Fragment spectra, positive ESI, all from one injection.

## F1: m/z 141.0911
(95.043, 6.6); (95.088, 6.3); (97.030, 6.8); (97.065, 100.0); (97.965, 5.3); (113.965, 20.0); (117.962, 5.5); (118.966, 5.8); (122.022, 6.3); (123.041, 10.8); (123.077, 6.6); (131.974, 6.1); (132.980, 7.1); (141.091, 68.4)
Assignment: Composition C8H13O2+; not identified further. A better scan would help confirm this. It comes off at 39 s.
Annotated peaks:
  m/z 97.065 C6H9O+
  m/z 141.091 C8H13O2+ (precursor)

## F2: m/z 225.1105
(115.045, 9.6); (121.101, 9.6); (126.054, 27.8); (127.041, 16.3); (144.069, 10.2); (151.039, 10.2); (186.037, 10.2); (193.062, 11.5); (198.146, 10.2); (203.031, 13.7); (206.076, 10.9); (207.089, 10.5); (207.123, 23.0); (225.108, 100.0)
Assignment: Low-mass fragments fit 121.101 C9H13+. It comes off at 44 s.

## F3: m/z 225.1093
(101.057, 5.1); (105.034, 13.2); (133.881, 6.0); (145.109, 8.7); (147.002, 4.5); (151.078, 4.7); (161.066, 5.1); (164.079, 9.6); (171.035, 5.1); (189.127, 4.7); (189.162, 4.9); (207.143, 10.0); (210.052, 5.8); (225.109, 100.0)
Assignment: Tentative composition C10H18NaO4+. This spectrum alone may not be enough to confirm it. It comes off at 45 s.

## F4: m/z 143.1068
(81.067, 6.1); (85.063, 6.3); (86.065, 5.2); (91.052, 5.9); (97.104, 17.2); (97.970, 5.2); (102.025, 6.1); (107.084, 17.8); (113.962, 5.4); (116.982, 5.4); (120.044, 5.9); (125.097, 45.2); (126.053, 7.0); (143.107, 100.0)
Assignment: Composition C8H15O2+; not identified further. A better scan would help confirm this. It comes off at 53 s.

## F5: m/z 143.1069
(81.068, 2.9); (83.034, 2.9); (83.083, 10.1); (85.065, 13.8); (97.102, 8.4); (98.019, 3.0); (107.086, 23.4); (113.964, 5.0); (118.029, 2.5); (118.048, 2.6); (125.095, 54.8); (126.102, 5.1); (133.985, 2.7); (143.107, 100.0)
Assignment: C8H15O2+; most likely C8H14O2 as [M+H]+. No structure assigned. A better scan would help confirm this. It comes off at 54 s.
Annotated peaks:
  m/z 85.065 C5H9O+
  m/z 97.102 C7H13+
  m/z 107.086 C8H11+
  m/z 125.095 C8H13O+
  m/z 143.107 C8H15O2+ (precursor)

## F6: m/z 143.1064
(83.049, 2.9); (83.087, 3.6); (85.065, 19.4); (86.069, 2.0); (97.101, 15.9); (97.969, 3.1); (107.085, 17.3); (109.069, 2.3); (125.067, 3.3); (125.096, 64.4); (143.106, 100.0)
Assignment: C8H15O2+; most likely C8H14O2 as [M+H]+. No structure assigned. It comes off at 55 s.
Annotated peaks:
  m/z 83.049 C5H7O+
  m/z 85.065 C5H9O+
  m/z 97.101 C7H13+
  m/z 107.085 C8H11+
  m/z 125.096 C8H13O+
  m/z 143.106 C8H15O2+ (precursor)

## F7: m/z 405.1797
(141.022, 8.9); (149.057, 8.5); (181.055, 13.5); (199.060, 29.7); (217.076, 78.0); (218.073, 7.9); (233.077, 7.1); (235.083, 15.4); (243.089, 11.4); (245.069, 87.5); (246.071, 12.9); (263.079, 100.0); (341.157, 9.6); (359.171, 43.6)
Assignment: Tentative composition C22H26N2NaO4+. A better scan would help confirm this. It comes off at 55 s.
Annotated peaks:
  m/z 149.057 C7H10NaO2+
  m/z 199.060 C10H10NNaO2+•
  m/z 217.076 C15H9N2+
  m/z 233.077 C11H14NaO4+
  m/z 235.083 C13H12N2NaO+
  m/z 243.089 C15H12N2Na+
  m/z 245.069 C14H10N2NaO+
  m/z 263.079 C14H12N2NaO2+
  m/z 359.171 C21H24N2NaO2+

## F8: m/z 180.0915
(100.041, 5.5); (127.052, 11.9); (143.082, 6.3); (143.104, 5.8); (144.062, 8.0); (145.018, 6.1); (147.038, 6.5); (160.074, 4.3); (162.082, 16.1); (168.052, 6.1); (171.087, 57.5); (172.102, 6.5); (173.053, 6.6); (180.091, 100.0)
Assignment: Unassigned. It comes off at 56 s.

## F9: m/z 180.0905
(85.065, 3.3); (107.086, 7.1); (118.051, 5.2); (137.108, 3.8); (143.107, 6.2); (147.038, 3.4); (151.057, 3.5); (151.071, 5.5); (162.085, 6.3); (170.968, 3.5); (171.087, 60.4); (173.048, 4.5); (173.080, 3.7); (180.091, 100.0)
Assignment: Low-mass fragments fit 107.086 C8H11+, 85.065 C5H9O+. It comes off at 57 s.

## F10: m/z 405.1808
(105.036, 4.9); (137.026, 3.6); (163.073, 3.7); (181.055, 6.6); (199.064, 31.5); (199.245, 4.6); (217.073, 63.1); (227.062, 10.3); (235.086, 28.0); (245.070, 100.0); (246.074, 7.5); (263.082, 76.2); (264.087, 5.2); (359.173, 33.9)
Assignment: Tentative composition C24H25N2O4+. A better scan would help confirm this. It comes off at 57 s.
Annotated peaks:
  m/z 217.073 C12H11NO3+•
  m/z 235.086 C15H11N2O+
  m/z 245.070 C16H9N2O+
  m/z 263.082 C16H11N2O2+
  m/z 359.173 C23H23N2O2+

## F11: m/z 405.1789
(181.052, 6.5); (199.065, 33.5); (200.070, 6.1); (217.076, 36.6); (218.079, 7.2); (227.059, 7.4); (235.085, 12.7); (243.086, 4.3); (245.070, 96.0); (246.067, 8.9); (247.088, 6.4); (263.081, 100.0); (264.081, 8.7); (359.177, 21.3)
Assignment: Tentative composition C24H25N2O4+. A better scan would help confirm this. It comes off at 57 s.
Annotated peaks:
  m/z 217.076 C15H9N2+
  m/z 235.085 C15H11N2O+
  m/z 245.070 C16H9N2O+
  m/z 263.081 C16H11N2O2+

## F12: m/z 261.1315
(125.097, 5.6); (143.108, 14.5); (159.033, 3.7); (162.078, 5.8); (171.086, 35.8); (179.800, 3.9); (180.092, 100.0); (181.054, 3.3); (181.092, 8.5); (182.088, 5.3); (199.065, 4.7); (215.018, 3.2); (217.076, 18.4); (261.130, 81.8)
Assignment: Tentative composition C10H22NaO6+. Another ion of the same compound would help confirm this. Some main peaks are unassigned, so the spectrum may be mixed. It comes off at 58 s.

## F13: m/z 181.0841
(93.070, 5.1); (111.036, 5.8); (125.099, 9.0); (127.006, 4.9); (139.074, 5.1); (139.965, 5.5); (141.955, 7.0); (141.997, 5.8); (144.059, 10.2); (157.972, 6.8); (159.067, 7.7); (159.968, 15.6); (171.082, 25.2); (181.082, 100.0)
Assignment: Likely inorganic or metal-containing ion. A better scan would help confirm this. It comes off at 60 s.

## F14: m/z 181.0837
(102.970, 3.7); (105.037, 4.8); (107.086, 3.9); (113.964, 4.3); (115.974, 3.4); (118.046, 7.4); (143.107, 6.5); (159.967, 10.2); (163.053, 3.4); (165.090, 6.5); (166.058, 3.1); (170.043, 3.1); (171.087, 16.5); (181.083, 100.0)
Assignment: Composition C8H14NaO3+; not identified further. Another ion of the same compound would help confirm this. It comes off at 61 s.

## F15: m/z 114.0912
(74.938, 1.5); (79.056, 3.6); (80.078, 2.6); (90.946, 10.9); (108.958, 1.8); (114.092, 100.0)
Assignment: Tentative composition C6H12NO+. It comes off at 61 s.

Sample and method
Source: Homo sapiens
MS platform: maXis
Study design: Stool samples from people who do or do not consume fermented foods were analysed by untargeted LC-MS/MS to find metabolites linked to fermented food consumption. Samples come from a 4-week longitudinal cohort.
Material: feces
Dataset: Danone fermentation study
